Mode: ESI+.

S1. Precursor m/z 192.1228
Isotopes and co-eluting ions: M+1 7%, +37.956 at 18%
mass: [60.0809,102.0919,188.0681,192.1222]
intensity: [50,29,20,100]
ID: Ion C8H18NO4+, likely [M+H]+ of C8H17NO4; structure open. RT = 494 s Energy setting: 50.
Peaks:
60.0809 C3H10N+
102.0919 C5H12NO+ (C3H6O3 lost)
192.1222 C8H18NO4+ (precursor)

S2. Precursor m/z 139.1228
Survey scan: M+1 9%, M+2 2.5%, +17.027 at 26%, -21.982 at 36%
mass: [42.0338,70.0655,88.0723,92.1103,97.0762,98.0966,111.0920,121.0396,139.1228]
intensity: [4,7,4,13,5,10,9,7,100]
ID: The ion is C8H15N2+. RT = 494 s Energy setting: 50.
Peaks:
42.0338 C2H4N+ (C6H11N lost)
70.0655 C4H8N+ (C4H7N lost)
97.0762 C5H9N2+ (C3H6 lost)
98.0966 C6H12N+ (C2H3N lost)
111.0920 C6H11N2+ (C2H4 lost)
139.1228 C8H15N2+ (precursor)

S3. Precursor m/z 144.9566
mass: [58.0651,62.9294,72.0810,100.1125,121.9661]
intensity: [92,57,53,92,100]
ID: Reads as inorganic or metal-containing ion. The spectrum may be mixed. RT = 494 s Energy setting: 50.

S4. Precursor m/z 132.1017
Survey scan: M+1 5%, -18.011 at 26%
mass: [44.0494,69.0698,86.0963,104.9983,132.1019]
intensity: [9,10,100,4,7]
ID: [M+H]+ of C6H13NO2; probably Leucine, CC(C)CC(N)C(=O)O or a near isomer. Class: Carboxylic acids and derivatives. RT = 495 s Energy setting: 50.
Chance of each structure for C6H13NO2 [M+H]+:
0.82 Leucine, CC(C)CC(N)C(=O)O
0.18 not listed
Peaks:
44.0494 C2H6N+ (C4H8O2 lost)
69.0698 C5H9+ (CH5NO2 lost)
86.0963 C5H12N+ (CH2O2 lost)
132.1019 C6H14NO2+ (precursor)

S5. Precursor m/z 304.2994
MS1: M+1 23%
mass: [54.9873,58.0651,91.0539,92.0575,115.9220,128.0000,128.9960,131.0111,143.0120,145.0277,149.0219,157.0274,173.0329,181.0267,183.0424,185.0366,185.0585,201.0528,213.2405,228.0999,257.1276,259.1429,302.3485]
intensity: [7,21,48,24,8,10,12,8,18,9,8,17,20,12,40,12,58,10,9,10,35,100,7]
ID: The ion is C21H38N+. This scan alone may not settle the call. Much of the strong signal is not assigned to this ion. RT = 495 s Energy setting: 50.

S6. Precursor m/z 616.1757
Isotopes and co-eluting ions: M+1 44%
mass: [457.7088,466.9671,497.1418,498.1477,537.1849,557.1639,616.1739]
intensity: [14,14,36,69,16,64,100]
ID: Tentative formulas, best first: C28H30N3O13+ 0.13. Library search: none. RT = 495 s Energy setting: 50.

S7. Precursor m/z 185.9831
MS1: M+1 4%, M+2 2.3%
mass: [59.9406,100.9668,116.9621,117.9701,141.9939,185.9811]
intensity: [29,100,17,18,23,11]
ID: Reads as inorganic or metal-containing ion. RT = 498 s Energy setting: 50.

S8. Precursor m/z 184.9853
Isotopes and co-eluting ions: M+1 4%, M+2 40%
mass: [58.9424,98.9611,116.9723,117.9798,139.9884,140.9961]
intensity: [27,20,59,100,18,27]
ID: Reads as inorganic or metal-containing ion. RT = 498 s Energy setting: 50.

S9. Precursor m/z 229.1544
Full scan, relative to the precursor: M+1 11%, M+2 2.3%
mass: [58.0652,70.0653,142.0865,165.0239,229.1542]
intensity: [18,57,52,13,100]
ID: Ion C11H21N2O3+, likely [M+H]+ of C11H20N2O3; structure open. RT = 498 s Energy setting: 50.
Peaks:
58.0652 C3H8N+
70.0653 C4H8N+
142.0865 C7H12NO2+ (C4H9NO lost)
229.1542 C11H21N2O3+ (precursor)

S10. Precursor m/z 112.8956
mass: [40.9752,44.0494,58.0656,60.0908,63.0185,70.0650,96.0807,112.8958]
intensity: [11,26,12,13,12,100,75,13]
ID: No confident formula. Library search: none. The spectrum may be mixed. RT = 498 s Energy setting: 50.

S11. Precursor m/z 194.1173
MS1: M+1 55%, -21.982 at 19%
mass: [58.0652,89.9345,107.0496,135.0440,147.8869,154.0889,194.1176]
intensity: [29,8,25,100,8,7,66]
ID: Precursor loses C3H9N to 135.0440. No confident formula. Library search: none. RT = 499 s Energy setting: 50.

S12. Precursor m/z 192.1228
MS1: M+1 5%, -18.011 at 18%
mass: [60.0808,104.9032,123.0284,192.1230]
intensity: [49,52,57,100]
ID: The ion is C8H18NO4+. This scan alone may not settle the call. RT = 499 s Energy setting: 50.

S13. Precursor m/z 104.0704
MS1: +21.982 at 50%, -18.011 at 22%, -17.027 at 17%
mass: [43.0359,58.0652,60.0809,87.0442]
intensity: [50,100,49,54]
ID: Ion C4H10NO2+, likely [M+H]+ of C4H9NO2; structure open. RT = 499 s Energy setting: 50.
Chance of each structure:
0.37 Dimethylglycine, CN(C)CC(=O)O as [M+H]+
0.03 gamma-Butyrolactone, O=C1CCCO1 as [M+NH4]+
0.60 not listed
Peaks:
58.0652 C3H8N+ (CH2O2 lost)
60.0809 C3H10N+ (CO2 lost)
87.0442 C4H7O2+ (NH3 lost)

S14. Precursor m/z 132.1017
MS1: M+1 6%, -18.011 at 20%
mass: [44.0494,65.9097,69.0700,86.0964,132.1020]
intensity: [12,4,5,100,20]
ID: [M+H]+ of C6H13NO2; probably Leucine, CC(C)CC(N)C(=O)O or a near isomer. Class: Carboxylic acids and derivatives. RT = 500 s Energy setting: 50.
Chance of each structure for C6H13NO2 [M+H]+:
0.82 Leucine, CC(C)CC(N)C(=O)O
0.18 not listed
Peaks:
44.0494 C2H6N+ (C4H8O2 lost)
69.0700 C5H9+ (CH5NO2 lost)
86.0964 C5H12N+ (CH2O2 lost)
132.1020 C6H14NO2+ (precursor)

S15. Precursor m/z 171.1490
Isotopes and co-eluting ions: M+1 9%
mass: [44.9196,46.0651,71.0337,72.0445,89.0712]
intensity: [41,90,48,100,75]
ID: Ion C9H19N2O+, likely [M+H]+ of C9H18N2O; structure open. RT = 500 s Energy setting: 50.
Chance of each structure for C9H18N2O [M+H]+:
0.15 3-Cyclohexyl-1,1-dimethylurea, CN(C)C(=O)NC1CCCCC1
0.85 not listed
Peaks:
46.0651 C2H8N+
72.0445 C3H6NO+ (C6H13N lost)
89.0712 C3H9N2O+ (C6H10 lost)

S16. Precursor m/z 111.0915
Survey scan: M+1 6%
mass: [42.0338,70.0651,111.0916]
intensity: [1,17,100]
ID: The ion is C6H11N2+. This scan alone may not settle the call. RT = 500 s Energy setting: 50.
Peaks:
42.0338 C2H4N+ (C4H7N lost)
70.0651 C4H8N+ (C2H3N lost)
111.0916 C6H11N2+ (precursor)

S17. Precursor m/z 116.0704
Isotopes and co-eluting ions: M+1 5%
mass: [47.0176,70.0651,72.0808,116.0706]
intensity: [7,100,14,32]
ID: Ion C5H10NO2+, likely [M+H]+ of C5H9NO2; structure open. Class: Carboxylic acids and derivatives. RT = 501 s Energy setting: 50.
Chance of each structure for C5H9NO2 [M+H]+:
0.37 Proline, O=C(O)C1CCCN1
0.63 not listed
Peaks:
70.0651 C4H8N+ (CH2O2 lost)
72.0808 C4H10N+ (CO2 lost)
116.0706 C5H10NO2+ (precursor)

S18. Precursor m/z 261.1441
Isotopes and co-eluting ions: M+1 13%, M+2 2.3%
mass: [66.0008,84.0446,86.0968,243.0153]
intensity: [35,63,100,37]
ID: Tentatively Glu-Leu, CC(C)CC(NC(=O)C(N)CCC(=O)O)C(=O)O or a related isomer (C11H20N2O5, [M+H]+). Class: Carboxylic acids and derivatives. RT = 502 s Energy setting: 50.
Chance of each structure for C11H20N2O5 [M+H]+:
0.28 gamma-Glu-Ile, CCC(C)C(NC(=O)CCC(N)C(=O)O)C(=O)O
0.08 gamma-Glutamylleucine, CC(C)CC(NC(=O)CCC(N)C(=O)O)C(=O)O
0.04 Glu-Leu, CC(C)CC(NC(=O)C(N)CCC(=O)O)C(=O)O
0.60 not listed
Peaks:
84.0446 C4H6NO+
86.0968 C5H12N+

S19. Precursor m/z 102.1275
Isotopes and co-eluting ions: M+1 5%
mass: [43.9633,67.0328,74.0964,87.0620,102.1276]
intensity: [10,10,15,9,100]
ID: Tentatively Triethylamine, CCN(CC)CC (C6H15N, [M+H]+). RT = 502 s Energy setting: 50.

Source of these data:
Instrument: Thermo Orbitrap Exploris 240
Run type: pooled QC
This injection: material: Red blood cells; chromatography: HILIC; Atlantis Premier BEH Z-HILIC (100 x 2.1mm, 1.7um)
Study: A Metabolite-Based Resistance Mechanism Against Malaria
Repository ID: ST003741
